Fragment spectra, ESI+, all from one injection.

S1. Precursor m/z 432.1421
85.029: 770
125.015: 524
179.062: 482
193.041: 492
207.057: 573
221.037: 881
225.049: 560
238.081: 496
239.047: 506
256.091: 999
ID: Low-mass fragments fit 85.029 C4H5O2+. Energy setting: 30.

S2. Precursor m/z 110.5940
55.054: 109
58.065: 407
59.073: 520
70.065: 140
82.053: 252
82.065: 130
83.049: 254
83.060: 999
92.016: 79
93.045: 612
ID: Unassigned. Energy setting: 30.

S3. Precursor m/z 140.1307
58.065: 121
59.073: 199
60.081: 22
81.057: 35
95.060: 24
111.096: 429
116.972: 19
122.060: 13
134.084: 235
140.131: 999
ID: No confident match or formula. Energy setting: 30.

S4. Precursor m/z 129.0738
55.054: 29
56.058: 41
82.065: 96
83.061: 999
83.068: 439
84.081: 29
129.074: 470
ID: Ion formula C6H10NO2+; adduct and structure open. What was isolated is the M+1 isotope of that ion. Energy setting: 30.

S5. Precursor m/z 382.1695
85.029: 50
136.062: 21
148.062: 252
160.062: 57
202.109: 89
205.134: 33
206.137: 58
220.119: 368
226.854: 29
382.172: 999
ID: Ranked ion formulas (unconfirmed): C20H24N5OS+ (72% of fragment height). Top candidate: [M+H]+ of C20H23N5OS. Under C20H24N5OS+: main product ions: 220.119 C10H14N5O+, 205.134 C12H17N2O+, 202.109 C10H12N5+, 160.062 C7H6N5+, 148.062 C6H6N5+, 136.062 C5H6N5+. Energy setting: 30.

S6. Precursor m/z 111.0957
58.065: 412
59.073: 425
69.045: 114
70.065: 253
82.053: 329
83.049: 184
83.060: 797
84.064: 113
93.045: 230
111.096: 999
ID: No annotation. Energy setting: 30.

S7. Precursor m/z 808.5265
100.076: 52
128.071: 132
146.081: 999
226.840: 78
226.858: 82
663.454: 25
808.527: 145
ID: Low-mass fragments fit 146.081 C6H12NO3+, 128.071 C6H10NO2+, 100.076 C5H10NO+. Energy setting: 30.

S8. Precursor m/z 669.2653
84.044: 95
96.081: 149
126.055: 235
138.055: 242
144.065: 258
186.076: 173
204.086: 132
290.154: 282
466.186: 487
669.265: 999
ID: Losses from the precursor: C8H13NO5 to 466.186. Low-mass fragments fit 144.065 C6H10NO3+, 138.055 C7H8NO2+, 126.055 C6H8NO2+, 96.081 C6H10N+, 84.044 C4H6NO+. Possible markers: 84.044 (glutamate or glutamine fragment). Ranked ion formulas (unconfirmed): C34H41N2O12+ (91% of fragment height). Energy setting: 30.
